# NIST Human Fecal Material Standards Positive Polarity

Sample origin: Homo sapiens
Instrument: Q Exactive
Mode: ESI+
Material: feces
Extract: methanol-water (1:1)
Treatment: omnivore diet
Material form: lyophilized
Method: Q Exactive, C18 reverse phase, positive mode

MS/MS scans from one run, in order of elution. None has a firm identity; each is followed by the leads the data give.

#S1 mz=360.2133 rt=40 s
(70.0655,5) (C4H8N+);
(72.0811,30) (C4H10N+);
(84.0446,2);
(84.0810,65) (C5H10N+);
(85.0843,7);
(86.0966,58) (C5H12N+);
(87.0999,3);
(88.0395,3);
(101.1075,6) (C5H13N2+);
(102.0552,3);
(116.0708,3);
(129.1026,100) (C6H13N2O+);
(130.1059,13);
(148.0607,6) (C5H10NO4+);
(157.1337,3);
(183.1497,9) (C10H19N2O+);
(184.1530,3);
(185.1653,42) (C10H21N2O+);
(186.1686,5);
(210.1605,4) (C11H20N3O+);
(211.1447,3);
(213.1602,13) (C11H21N2O2+);
(214.1639,3);
(228.1708,8) (C11H22N3O2+);
(231.1705,3);
(261.1448,4);
(266.0664,2);
(343.1841,3)
-> [M+H]+ of C16H29N3O6; a weak lead is Leu-Val-Glu, CC(C)CC(N)C(=O)NC(C(=O)NC(CCC(=O)O)C(=O)O)C(C)C or something close to it. Likely class: Polypeptides. (p = 0.51).
Structure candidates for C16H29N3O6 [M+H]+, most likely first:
- Val-Ile-Glu, CCC(C)C(NC(=O)C(N)C(C)C)C(=O)NC(CCC(=O)O)C(=O)O (6%)
- Leu-Val-Glu, CC(C)CC(N)C(=O)NC(C(=O)NC(CCC(=O)O)C(=O)O)C(C)C (4%)
- Ile-Val-Glu, CCC(C)C(N)C(=O)NC(C(=O)NC(CCC(=O)O)C(=O)O)C(C)C (4%)
- none of these (86%)

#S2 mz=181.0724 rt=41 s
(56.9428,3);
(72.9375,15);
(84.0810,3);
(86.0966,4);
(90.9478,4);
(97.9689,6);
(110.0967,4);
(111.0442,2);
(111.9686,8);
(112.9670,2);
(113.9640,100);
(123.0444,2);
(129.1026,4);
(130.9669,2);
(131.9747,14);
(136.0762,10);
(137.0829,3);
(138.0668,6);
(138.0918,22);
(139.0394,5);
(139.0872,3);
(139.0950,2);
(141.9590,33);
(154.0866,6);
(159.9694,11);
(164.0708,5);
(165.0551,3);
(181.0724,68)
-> Ion formula probably C7H9N4O2+. A better scan would help confirm this. Much of the strong signal is not assigned to this ion.

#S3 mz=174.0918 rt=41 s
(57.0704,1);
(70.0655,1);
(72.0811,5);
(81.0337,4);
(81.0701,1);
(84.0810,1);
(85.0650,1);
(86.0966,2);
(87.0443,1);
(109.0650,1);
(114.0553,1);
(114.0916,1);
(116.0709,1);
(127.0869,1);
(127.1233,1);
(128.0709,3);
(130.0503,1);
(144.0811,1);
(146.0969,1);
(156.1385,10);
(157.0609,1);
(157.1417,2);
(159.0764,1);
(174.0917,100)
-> Ion formula probably C11H12NO+. The call may need more than this one scan.

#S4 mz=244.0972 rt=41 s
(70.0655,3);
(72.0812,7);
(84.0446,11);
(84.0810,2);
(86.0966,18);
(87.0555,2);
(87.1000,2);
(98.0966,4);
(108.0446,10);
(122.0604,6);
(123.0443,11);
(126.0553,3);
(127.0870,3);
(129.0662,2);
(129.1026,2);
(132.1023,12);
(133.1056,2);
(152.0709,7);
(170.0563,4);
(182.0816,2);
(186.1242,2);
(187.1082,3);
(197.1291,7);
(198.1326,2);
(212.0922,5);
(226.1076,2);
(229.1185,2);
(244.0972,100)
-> C14H14NO3+; most likely C14H13NO3 as [M+H]+. No structure assigned.

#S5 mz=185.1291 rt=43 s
(70.0655,2);
(72.0811,3);
(81.0338,2);
(86.0966,6) (C5H12N+ (loss of C4H5NO2));
(89.0421,2);
(98.0602,5) (C5H8NO+ (loss of C4H9NO));
(100.0758,7) (C5H10NO+ (loss of C4H7NO));
(114.0917,2);
(114.9566,3);
(117.9799,3);
(125.1077,27) (C7H13N2+ (loss of C2H4O2));
(126.0917,100) (C7H12NO+ (loss of C2H5NO));
(127.0950,8);
(128.1073,3);
(143.1183,14) (C7H15N2O+ (loss of C2H2O));
(145.1339,2);
(163.9405,2);
(185.1291,21) (C9H17N2O2+ (precursor))
-> C9H17N2O2+; most likely C9H16N2O2 as [M+H]+. No structure assigned. (p = 0.86).
Structure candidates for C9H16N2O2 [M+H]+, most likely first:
- N-[3-(2-oxopyrrolidin-1-yl)propyl]acetamide, CC(=O)NCCCN1CCCC1=O (44%)
- none of these (56%)

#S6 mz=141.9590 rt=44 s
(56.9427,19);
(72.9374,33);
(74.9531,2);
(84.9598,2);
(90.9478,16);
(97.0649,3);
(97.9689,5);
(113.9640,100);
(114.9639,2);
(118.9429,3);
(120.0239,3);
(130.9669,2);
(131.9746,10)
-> Reads as inorganic or metal-containing ion. (p = 0.80)

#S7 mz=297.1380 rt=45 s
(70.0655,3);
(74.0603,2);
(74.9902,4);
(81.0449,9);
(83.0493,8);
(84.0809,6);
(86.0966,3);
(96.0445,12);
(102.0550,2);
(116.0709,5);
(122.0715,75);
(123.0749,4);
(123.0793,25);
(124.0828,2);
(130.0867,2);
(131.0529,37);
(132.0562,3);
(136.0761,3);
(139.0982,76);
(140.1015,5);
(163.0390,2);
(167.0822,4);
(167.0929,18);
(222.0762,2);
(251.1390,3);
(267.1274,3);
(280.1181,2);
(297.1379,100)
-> Fragments with one fitting formula: 167.0929 C7H11N4O+, 167.0822 C8H11N2O2+, 139.0982 C6H11N4+, 122.0715 C6H8N3+, 116.0709 C5H10NO2+, 96.0445 C5H6NO+, 84.0809 C5H10N+, 83.0493 C5H7O+, 81.0449 C4H5N2+. Ranked ion formulas (unconfirmed): C13H21N4O2S+ 0.36.

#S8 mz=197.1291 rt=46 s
(55.0548,5) (C4H7+);
(70.0655,5) (C4H8N+);
(83.0493,3) (C5H7O+);
(95.0605,9) (C5H7N2+);
(97.0762,40) (C5H9N2+);
(98.0714,5);
(101.0599,8) (C5H9O2+ (loss of C5H8N2));
(107.0493,3) (C7H7O+ (loss of C3H10N2O));
(110.0603,5) (C6H8NO+ (loss of C4H9NO));
(112.0872,7);
(124.0761,4) (C7H10NO+ (loss of C3H7NO));
(128.0710,5) (C6H10NO2+ (loss of C4H7N));
(136.0761,3) (C8H10NO+ (loss of C2H7NO));
(138.0225,4);
(138.0553,3) (C7H8NO2+ (loss of C3H9N));
(138.0917,7) (C8H12NO+ (loss of C2H5NO));
(151.0758,4) (C9H11O2+ (loss of CH6N2));
(151.0869,6) (C8H11N2O+ (loss of C2H6O));
(152.0709,29) (C8H10NO2+ (loss of C2H7N));
(153.1025,3) (C8H13N2O+ (loss of C2H4O));
(155.9746,3);
(164.0343,6);
(170.0815,4);
(179.0703,3);
(180.0659,7);
(180.1021,5) (C10H14NO2+ (loss of NH3));
(182.0453,32);
(197.1290,100) (C10H17N2O2+ (precursor))
-> C10H17N2O2+; most likely C10H13NO2 as [M+NH4]+. No structure assigned. (p = 0.72).
Structure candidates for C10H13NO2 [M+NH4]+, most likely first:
- Salsolinol, CC1NCCc2cc(O)c(O)cc21 (18%)
- 3,4-Methylenedioxyamphetamine (MDA), CC(N)Cc1ccc2c(c1)OCO2 (4%)
- none of these (78%)

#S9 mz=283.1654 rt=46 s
(55.0547,4) (C4H7+);
(70.0655,5) (C4H8N+);
(81.0450,4) (C4H5N2+);
(83.0606,10) (C4H7N2+);
(84.0810,11) (C5H10N+);
(85.0650,9) (C5H9O+);
(86.0966,6) (C5H12N+);
(101.0599,6) (C5H9O2+);
(124.0873,8);
(125.0713,7) (C6H9N2O+);
(130.0866,6) (C6H12NO2+);
(140.0346,27) (C6H6NO3+);
(140.0710,8) (C7H10NO2+);
(142.0979,7);
(146.0604,8) (C9H8NO+);
(154.0501,31) (C7H8NO3+);
(183.1133,13) (C9H15N2O2+);
(188.0711,30) (C11H10NO2+ (loss of C3H13NO2));
(203.0821,7) (C11H11N2O2+ (loss of C3H12O2));
(205.0977,6) (C11H13N2O2+ (loss of C3H10O2));
(223.1079,5) (C11H15N2O3+ (loss of C3H8O));
(248.1761,7);
(249.0871,22);
(265.1184,5);
(266.1866,26);
(267.0979,8);
(268.1294,6);
(283.1654,100) (C14H23N2O4+ (precursor))
-> Ion formula probably C14H23N2O4+. This ion alone may not settle the call. (p = 0.76)

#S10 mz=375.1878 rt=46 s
(70.0291,10) (C3H4NO+);
(70.0655,16) (C4H8N+);
(72.0811,12) (C4H10N+);
(83.0606,11) (C4H7N2+);
(84.0446,29) (C4H6NO+);
(84.0810,21) (C5H10N+);
(86.0966,100) (C5H12N+);
(87.0555,29) (C3H7N2O+);
(101.0711,10) (C4H9N2O+);
(102.0551,43) (C4H8NO2+);
(116.0708,15) (C5H10NO2+);
(129.0661,9) (C5H9N2O2+);
(132.1023,48) (C6H14NO2+);
(157.0610,18) (C6H9N2O3+);
(171.0766,12) (C7H11N2O3+);
(181.0611,27) (C8H9N2O3+);
(185.0560,13) (C7H9N2O4+);
(197.1291,11) (C10H17N2O2+);
(198.0878,18) (C8H12N3O3+);
(199.0720,25) (C8H11N2O4+);
(201.1238,14) (C9H17N2O3+);
(216.0982,52) (C8H14N3O4+);
(226.0824,43) (C9H12N3O4+);
(227.0664,12) (C9H11N2O5+);
(243.1343,13) (C11H19N2O4+);
(244.0930,50) (C9H14N3O5+);
(277.1182,15) (C14H17N2O4+ (loss of CH10N2O3));
(357.1776,19) (C15H25N4O6+ (loss of H2O))
-> [M+H]+ of C15H26N4O7; a weak lead is Asn-Glu-Ile, CCC(C)C(NC(=O)C(CCC(=O)O)NC(=O)C(N)CC(N)=O)C(=O)O or something close to it. Likely class: Polypeptides. (p = 0.52).
Structure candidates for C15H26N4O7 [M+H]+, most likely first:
- Asn-Glu-Ile, CCC(C)C(NC(=O)C(CCC(=O)O)NC(=O)C(N)CC(N)=O)C(=O)O (34%)
- Asn-Glu-Leu, CC(C)CC(NC(=O)C(CCC(=O)O)NC(=O)C(N)CC(N)=O)C(=O)O (3%)
- none of these (63%)

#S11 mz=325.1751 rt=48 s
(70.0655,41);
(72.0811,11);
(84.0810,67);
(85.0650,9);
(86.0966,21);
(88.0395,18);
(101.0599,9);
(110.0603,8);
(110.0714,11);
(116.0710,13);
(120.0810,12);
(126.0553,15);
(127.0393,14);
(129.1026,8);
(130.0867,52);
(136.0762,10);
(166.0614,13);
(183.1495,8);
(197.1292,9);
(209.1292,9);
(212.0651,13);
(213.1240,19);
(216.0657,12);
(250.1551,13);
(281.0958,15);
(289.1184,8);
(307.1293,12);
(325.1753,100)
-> Fragments with one fitting formula: 136.0762 C8H10NO+, 130.0867 C6H12NO2+, 129.1026 C6H13N2O+, 127.0393 C6H7O3+, 126.0553 C6H8NO2+, 120.0810 C8H10N+, 116.0710 C5H10NO2+, 110.0714 C5H8N3+, 110.0603 C6H8NO+, 101.0599 C5H9O2+, 88.0395 C3H6NO2+, 86.0966 C5H12N+, 85.0650 C5H9O+, 84.0810 C5H10N+, 72.0811 C4H10N+, 70.0655 C4H8N+. Possible markers: 120.0810 (phenylalanine immonium), 110.0714 (histidine immonium), 86.0966 (leucine or isoleucine immonium).

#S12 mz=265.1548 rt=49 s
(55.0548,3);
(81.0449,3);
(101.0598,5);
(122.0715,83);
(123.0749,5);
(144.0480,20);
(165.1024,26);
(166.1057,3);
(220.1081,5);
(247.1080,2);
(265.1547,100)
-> Composition C14H21N2O3+; not identified further. A better scan would help confirm this.

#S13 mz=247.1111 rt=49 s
(56.0500,27) (C3H6N+);
(61.0111,6) (C2H5S+);
(70.0654,24) (C4H8N+);
(72.0811,16) (C4H10N+);
(74.0603,4);
(84.0809,5) (C5H10N+);
(86.0966,10) (C5H12N+);
(88.0393,5) (C3H6NO2+);
(104.0529,63) (C4H10NS+);
(112.0871,6);
(116.0708,100) (C5H10NO2+);
(117.0741,7);
(124.0873,5);
(127.0869,5) (C6H11N2O+);
(129.1025,3);
(132.1022,14) (C6H14NO2+);
(140.1073,3);
(144.0811,4) (C10H10N+);
(152.0709,5) (C8H10NO2+ (loss of C2H9NOS));
(156.1020,11) (C8H14NO2+ (loss of C2H5NOS));
(187.1080,13) (C8H15N2O3+ (loss of C2H4S));
(199.1082,9) (C9H15N2O3+ (loss of CH4S));
(201.1238,3);
(202.1076,5);
(204.1233,9);
(212.0919,4);
(230.1034,8);
(247.1105,18) (C10H19N2O3S+ (precursor))
-> [M+H]+ of C10H18N2O3S; a weak lead is Methionylproline, CSCCC(N)C(=O)N1CCCC1C(=O)O or something close to it. Likely class: Carboxylic acids and derivatives. (p = 0.68).
Structure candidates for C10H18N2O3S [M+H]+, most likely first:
- Methionylproline, CSCCC(N)C(=O)N1CCCC1C(=O)O (68%)
- none of these (32%)

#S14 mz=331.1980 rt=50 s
(55.0547,4) (C4H7+);
(72.0811,100) (C4H10N+);
(73.0844,4);
(84.0809,4);
(86.0966,92) (C5H12N+);
(87.0554,5) (C3H7N2O+);
(87.0999,3);
(116.0708,4) (C5H10NO2+);
(118.0865,6) (C5H12NO2+);
(120.0658,4) (C4H10NO3+);
(127.0869,14) (C6H11N2O+);
(141.1026,18) (C7H13N2O+);
(143.1182,5) (C7H15N2O+);
(152.0708,5) (C8H10NO2+);
(157.1336,6) (C8H17N2O+);
(162.0762,5) (C6H12NO4+);
(169.0974,20) (C8H13N2O2+);
(185.1653,62) (C10H21N2O+);
(186.1241,100) (C8H16N3O2+);
(186.1686,4);
(187.1277,10);
(199.1812,5) (C11H23N2O+);
(213.1601,26) (C11H21N2O2+);
(214.1189,23) (C9H16N3O3+);
(215.1391,9) (C10H19N2O3+);
(233.1498,5) (C10H21N2O4+ (loss of C4H6N2O));
(297.1449,5);
(314.2077,8)
-> [M+H]+ of C14H26N4O5; a weak lead is Asn-Val-Val, CC(C)C(NC(=O)C(NC(=O)C(N)CC(N)=O)C(C)C)C(=O)O or something close to it. Likely class: Polypeptides. (p = 0.52).
Structure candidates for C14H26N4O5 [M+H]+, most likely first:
- Asn-Val-Val, CC(C)C(NC(=O)C(NC(=O)C(N)CC(N)=O)C(C)C)C(=O)O (37%)
- none of these (63%)

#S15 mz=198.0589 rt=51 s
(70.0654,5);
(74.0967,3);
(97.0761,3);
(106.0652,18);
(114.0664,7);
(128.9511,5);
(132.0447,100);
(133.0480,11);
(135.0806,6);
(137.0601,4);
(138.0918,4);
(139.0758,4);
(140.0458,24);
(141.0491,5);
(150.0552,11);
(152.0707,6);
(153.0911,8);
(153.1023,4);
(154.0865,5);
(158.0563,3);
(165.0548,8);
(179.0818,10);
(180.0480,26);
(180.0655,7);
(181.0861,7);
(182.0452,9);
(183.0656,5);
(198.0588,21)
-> Likely calcium adduct ion: CaC11H12N+. (p = 0.60)

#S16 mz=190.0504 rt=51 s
(86.0602,3);
(130.0503,2);
(132.0482,4);
(144.0445,3);
(146.0603,5) (C9H8NO+ (loss of CO2));
(162.0550,100) (C9H8NO2+ (loss of CO));
(163.0584,11);
(190.0502,57) (C10H8NO3+ (precursor))
-> Likely Kynurenic acid, O=C(O)c1cc(=O)c2ccccc2[nH]1 (C10H7NO3, [M+H]+). (p = 0.78).
Structure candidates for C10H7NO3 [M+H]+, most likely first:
- Kynurenic acid, O=C(O)c1cc(=O)c2ccccc2[nH]1 (78%)
- none of these (22%)

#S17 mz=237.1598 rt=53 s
(55.0548,34) (C4H7+);
(59.0496,6) (C3H7O+);
(70.0655,3);
(72.0812,5) (C4H10N+);
(83.0493,11) (C5H7O+);
(84.0810,5) (C5H10N+);
(86.0965,4) (C5H12N+);
(101.0599,64) (C5H9O2+);
(102.0631,3);
(120.0811,3) (C8H10N+);
(121.0652,5) (C8H9O+);
(129.1026,3);
(132.0811,4) (C9H10N+);
(137.1078,80) (C8H13N2+);
(138.0555,18) (C7H8NO2+ (loss of C6H13N));
(138.1110,7);
(163.1231,9) (C10H15N2+ (loss of C3H6O2));
(175.1234,8) (C11H15N2+ (loss of C2H6O2));
(178.0866,9) (C10H12NO2+ (loss of C3H9N));
(179.1181,3);
(191.0821,3);
(192.0659,5);
(192.1023,3) (C11H14NO2+ (loss of C2H7N));
(192.1503,4);
(193.1342,15) (C11H17N2O+ (loss of C2H4O));
(197.0675,10);
(221.0925,3);
(237.1600,100) (C13H21N2O2+ (precursor))
-> Ion formula probably C13H21N2O2+. (p = 0.75)

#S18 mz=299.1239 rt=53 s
(70.0655,30) (C4H8N+);
(72.0812,10) (C4H10N+);
(84.0809,21) (C5H10N+);
(86.0965,29) (C5H12N+);
(87.0442,22) (C4H7O2+);
(90.0551,9) (C3H8NO2+);
(116.0708,36) (C5H10NO2+);
(148.0761,9) (C9H10NO+);
(160.0756,11) (C10H10NO+);
(176.0710,7) (C10H10NO2+);
(178.0866,32) (C10H12NO2+);
(183.1133,14) (C9H15N2O2+);
(187.1082,31) (C8H15N2O3+);
(194.0818,60) (C10H12NO3+);
(196.0974,9) (C10H14NO3+);
(203.0821,10) (C11H11N2O2+ (loss of C2H8O4));
(204.0659,13) (C11H10NO3+ (loss of C2H9NO3));
(211.1079,10) (C10H15N2O3+ (loss of C3H4O3));
(221.0922,42) (C11H13N2O3+ (loss of C2H6O3));
(222.0763,100) (C11H12NO4+ (loss of C2H7NO2));
(223.0797,14);
(236.0919,28) (C12H14NO4+ (loss of CH5NO2));
(236.9612,49);
(239.1027,34) (C11H15N2O4+ (loss of C2H4O2));
(246.0763,48) (C13H12NO4+ (loss of 2 H2O + NH3));
(254.9717,28);
(264.0869,76) (C13H14NO5+ (loss of H2O + NH3));
(265.0904,12)
-> Ion formula probably C13H19N2O6+. (p = 0.74).
Structure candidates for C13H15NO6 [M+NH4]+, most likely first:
- O=C(O)CCc1cc(O)c2n(c1=O)C(C(=O)O)CCC2 (16%)
- none of these (84%)

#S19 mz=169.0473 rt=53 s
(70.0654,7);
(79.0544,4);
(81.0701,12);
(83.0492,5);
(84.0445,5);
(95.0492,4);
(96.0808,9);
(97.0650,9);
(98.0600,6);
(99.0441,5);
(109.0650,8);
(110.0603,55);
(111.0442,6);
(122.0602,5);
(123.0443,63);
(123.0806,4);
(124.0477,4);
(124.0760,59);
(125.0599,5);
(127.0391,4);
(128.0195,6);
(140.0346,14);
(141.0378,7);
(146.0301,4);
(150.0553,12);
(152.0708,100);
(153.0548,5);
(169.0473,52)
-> Ion formula probably C6H10NaO4+. Much of the strong signal is not assigned to this ion.
